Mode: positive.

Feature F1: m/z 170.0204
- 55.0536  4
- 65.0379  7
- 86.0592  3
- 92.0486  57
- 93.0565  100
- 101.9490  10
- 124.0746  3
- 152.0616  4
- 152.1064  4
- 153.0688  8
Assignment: Composition C8H5NNaO2+; not identified further. This ion alone may not settle the call. Some main peaks are unassigned, so the spectrum may be mixed. It comes off at 501 s.

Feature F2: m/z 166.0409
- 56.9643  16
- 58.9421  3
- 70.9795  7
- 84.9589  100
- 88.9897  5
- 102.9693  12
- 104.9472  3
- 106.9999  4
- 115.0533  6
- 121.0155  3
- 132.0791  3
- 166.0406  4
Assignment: Composition C9H9ClN+; not identified further. May be an in-source fragment. Some main peaks are unassigned, so the spectrum may be mixed. It comes off at 607 s.

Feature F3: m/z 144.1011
- 53.0380  5 C4H5+
- 55.0537  18 C4H7+
- 56.0490  35 C3H6N+
- 56.9643  39
- 57.0334  8 C3H5O+
- 57.0693  8 C4H9+
- 57.9344  7
- 58.9421  12
- 67.0534  6 C5H7+
- 69.0692  30 C5H9+
- 70.0645  48 C4H8N+
- 70.9798  16
- 80.0220  5
- 82.0991  6
- 84.0437  30 C4H6NO+
- 84.9589  100
- 86.0952  7 C5H12N+
- 88.0384  41 C3H6NO2+
- 88.9896  8
- 96.0437  7 C5H6NO+
- 98.0592  60 C5H8NO+
- 98.0956  53 C6H12N+
- 102.0209  8
- 102.9694  14
- 106.9994  11
- 111.9847  7
- 115.0530  16
- 116.0610  9
- 116.9709  28
- 117.9805  8
- 126.0540  6
- 129.9947  15
- 144.1006  11 C7H14NO2+ precursor
Assignment: Composition C7H14NO2+; not identified further. It comes off at 579 s.

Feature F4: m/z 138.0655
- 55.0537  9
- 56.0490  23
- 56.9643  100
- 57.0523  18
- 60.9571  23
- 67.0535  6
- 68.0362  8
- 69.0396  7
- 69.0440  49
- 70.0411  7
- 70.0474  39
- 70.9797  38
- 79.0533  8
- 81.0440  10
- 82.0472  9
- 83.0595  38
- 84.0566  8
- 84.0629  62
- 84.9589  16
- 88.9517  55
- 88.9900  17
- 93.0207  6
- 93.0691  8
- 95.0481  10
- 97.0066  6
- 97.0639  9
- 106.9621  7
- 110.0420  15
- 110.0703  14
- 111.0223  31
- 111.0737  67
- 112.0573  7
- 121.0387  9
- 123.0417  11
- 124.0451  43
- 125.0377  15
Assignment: Best ion formula, uncertain: C6H8N3O+. Some main peaks are unassigned, so the spectrum may be mixed. It comes off at 506 s.

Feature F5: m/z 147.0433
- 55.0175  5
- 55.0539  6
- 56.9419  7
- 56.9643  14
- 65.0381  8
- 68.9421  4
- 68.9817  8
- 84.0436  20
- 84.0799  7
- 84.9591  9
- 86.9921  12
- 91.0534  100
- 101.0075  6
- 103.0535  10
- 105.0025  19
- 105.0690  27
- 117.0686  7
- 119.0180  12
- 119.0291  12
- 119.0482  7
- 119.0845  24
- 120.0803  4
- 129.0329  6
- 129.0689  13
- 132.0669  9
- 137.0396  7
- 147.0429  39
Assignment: Composition C9H7O2+; not identified further. It comes off at 574 s.

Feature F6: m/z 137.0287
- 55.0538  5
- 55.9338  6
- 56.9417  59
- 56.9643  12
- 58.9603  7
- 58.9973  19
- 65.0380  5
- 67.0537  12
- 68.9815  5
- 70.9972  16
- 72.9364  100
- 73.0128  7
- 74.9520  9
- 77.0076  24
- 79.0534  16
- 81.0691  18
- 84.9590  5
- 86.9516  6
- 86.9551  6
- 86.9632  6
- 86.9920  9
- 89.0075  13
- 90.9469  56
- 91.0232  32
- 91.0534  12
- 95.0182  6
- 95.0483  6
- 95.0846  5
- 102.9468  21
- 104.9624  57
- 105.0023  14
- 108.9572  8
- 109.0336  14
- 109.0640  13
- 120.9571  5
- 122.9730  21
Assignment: Losses from the precursor: CO to 109.0336, CH4O to 105.0023, CH2O2 to 91.0232, C2H4O2 to 77.0076. Fragments with one fitting formula: 91.0534 C7H7+. It comes off at 549 s.

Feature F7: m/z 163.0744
- 51.0226  3
- 54.9465  4
- 56.9643  32
- 70.9795  4
- 73.0461  15
- 77.0379  35 C6H5+
- 79.0535  26 C6H7+
- 84.9589  100
- 88.9901  4
- 91.0535  5 C7H7+
- 91.0565  8
- 92.0248  21 C6H4O+•
- 93.0691  5 C7H9+
- 95.0483  86 C6H7O+
- 98.9742  6
- 102.9690  13
- 105.0327  19 C7H5O+
- 105.0438  35
- 105.0695  4 C8H9+
- 107.0484  7
- 107.0846  6 C8H11+
- 117.0689  5 C9H9+
- 120.0199  3
- 120.9796  3
- 121.0640  3
- 130.9053  3
- 132.9237  4
- 133.0274  49 C8H5O2+
- 135.0430  62 C8H7O2+
- 135.0797  5 C9H11O+
- 149.0438  32
- 163.0738  7 C10H11O2+ precursor
Assignment: Composition C10H11O2+; not identified further. It comes off at 611 s.
Candidates, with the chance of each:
  Allyl benzoate, C=CCOC(=O)c1ccccc1 as [M+H]+: 8%
  Ethyl 2-methoxybenzoate, CCOC(=O)c1ccccc1OC as [M+H-H2O]+: 6%
  not listed: 86%

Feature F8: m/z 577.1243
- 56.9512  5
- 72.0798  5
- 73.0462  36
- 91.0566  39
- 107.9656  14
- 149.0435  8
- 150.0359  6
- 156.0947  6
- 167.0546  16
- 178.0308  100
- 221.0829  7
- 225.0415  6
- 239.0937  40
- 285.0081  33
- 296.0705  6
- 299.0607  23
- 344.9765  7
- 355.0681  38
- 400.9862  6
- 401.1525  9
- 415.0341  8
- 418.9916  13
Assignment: Likely siloxane background ion. It comes off at 588 s.

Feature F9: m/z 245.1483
- 55.0538  22 C4H7+
- 56.9644  31
- 71.0851  18 C5H11+
- 81.0691  20 C6H9+
- 84.0436  19 C4H6NO+
- 84.9590  55
- 101.0704  17 C4H9N2O+
- 119.0842  23 C9H11+
- 130.0488  100 C5H8NO3+
- 133.1004  21 C10H13+
- 169.9325  19
- 175.9313  18
- 199.0427  18
- 213.1083  22
Assignment: Likely formula C11H20N2O4 ([M+H]+, ion C11H21N2O4+). It comes off at 576 s.
Candidates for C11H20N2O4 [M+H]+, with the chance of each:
  hexanoylglutamine, CCCCCC(=O)NC(CCC(N)=O)C(=O)O: 13%
  isocaproylglutamine, CC(C)CCC(=O)NC(CCC(N)=O)C(=O)O: 11%
  not listed: 76%

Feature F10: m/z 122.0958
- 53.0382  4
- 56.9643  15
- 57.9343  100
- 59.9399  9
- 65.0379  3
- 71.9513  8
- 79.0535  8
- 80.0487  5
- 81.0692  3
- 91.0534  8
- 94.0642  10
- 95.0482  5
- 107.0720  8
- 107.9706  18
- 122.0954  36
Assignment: Best ion formula, uncertain: C8H12N+. May be an in-source fragment. Some main peaks are unassigned, so the spectrum may be mixed. It comes off at 544 s.

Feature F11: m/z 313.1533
- 57.0694  3
- 84.9588  3
- 120.0798  100 C8H10N+
- 121.0832  78
- 166.0850  4
- 284.0287  4
- 300.0608  12
Assignment: Likely Phe-Phe, NC(Cc1ccccc1)C(=O)NC(Cc1ccccc1)C(=O)O or a close isomer (C18H20N2O3, [M+H]+). It comes off at 620 s.
Candidates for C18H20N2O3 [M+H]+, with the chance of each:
  Phe-Phe, NC(Cc1ccccc1)C(=O)NC(Cc1ccccc1)C(=O)O: 89%
  not listed: 11%

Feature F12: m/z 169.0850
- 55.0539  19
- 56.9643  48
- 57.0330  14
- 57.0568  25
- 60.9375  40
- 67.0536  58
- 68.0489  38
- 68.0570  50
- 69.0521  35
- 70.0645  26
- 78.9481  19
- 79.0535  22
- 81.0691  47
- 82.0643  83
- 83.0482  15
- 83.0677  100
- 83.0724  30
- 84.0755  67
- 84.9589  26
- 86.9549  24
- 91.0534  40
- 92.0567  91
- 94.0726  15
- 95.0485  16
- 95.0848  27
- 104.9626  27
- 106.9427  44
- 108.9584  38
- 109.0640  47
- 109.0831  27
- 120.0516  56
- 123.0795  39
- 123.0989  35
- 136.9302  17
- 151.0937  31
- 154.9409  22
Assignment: Losses from the precursor: CH2O2 to 123.0795, C2H4O2 to 109.0640, C2H2O3 to 95.0848. Fragments with one fitting formula: 123.0795 C8H11O+, 109.0640 C7H9O+, 95.0848 C7H11+, 95.0485 C6H7O+, 91.0534 C7H7+, 83.0482 C5H7O+, 81.0691 C6H9+, 79.0535 C6H7+, 67.0536 C5H7+, 57.0330 C3H5O+, 55.0539 C4H7+. Often a marker: 91.0534 (benzyl or tropylium); isomers are possible. It comes off at 541 s.

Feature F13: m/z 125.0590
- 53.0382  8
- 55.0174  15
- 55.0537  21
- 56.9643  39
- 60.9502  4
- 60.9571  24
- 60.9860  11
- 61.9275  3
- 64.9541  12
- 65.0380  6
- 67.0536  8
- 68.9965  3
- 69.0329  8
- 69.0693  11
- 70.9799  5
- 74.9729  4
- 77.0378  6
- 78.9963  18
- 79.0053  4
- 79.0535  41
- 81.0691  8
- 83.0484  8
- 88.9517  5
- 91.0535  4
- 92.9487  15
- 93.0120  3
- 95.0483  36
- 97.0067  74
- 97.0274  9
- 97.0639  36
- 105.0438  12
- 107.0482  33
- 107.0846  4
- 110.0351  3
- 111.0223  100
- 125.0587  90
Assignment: Likely formula C7H8O2 ([M+H]+, ion C7H9O2+). It comes off at 533 s.

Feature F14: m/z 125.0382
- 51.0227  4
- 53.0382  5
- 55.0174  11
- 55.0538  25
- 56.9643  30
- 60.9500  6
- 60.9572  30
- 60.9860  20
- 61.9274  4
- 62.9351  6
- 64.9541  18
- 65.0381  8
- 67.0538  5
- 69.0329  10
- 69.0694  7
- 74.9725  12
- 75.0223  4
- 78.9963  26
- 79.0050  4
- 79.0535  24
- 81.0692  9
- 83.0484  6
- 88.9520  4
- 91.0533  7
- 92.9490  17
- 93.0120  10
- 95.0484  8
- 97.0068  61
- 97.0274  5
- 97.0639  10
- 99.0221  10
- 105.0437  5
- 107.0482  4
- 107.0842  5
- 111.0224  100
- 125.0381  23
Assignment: Best ion formula, uncertain: C10H5+. May be an in-source fragment. It comes off at 613 s.

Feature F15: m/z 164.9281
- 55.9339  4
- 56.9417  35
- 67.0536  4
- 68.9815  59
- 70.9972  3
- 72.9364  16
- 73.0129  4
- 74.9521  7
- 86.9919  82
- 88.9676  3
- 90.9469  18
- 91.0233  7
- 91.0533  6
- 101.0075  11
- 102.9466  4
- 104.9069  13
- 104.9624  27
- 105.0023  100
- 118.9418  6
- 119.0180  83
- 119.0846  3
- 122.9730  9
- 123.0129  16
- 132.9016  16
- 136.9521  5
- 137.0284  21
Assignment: Losses from the precursor: CH4O to 132.9016, C2H4O2 to 104.9069. It comes off at 502 s.

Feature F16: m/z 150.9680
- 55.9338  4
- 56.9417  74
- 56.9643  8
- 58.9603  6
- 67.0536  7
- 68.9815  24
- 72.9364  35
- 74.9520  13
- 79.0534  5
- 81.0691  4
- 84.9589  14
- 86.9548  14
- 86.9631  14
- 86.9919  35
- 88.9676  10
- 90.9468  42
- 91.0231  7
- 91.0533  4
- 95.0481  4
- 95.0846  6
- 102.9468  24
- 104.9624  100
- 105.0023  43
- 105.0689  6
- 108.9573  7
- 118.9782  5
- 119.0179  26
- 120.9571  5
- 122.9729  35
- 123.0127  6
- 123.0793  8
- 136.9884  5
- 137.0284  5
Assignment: Reads as iron adduct ion (FeC2H7O4+). It comes off at 588 s.

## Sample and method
Organism or sample type: Homo sapiens
MS platform: Orbitrap Fusion Lumos
Run details: material: plasma (NIST SRM 1950); method: C18 HSS T3, positive mode; extract: cold ethanol protein precipitation
Title: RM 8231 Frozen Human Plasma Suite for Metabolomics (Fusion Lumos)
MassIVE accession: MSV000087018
